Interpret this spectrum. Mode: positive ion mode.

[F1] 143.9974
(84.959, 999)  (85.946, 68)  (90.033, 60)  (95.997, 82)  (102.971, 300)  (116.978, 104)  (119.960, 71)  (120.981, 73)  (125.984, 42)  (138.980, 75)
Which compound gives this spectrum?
Reads as inorganic or metal-containing ion. Estimated probability 0.80. RT 2.0 min.

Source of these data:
Species: Mus musculus
MS platform: maXis
Preparation in this study: Two-step extraction: 50% methanol then 3:1 dichloromethane:methanol. Kinetex C8 50x2.1 mm column, water and acetonitrile with 0.1% formic acid, maXis QTOF mass spectrometer.
Sample: material: heart tissue; health: uninfected control
Project: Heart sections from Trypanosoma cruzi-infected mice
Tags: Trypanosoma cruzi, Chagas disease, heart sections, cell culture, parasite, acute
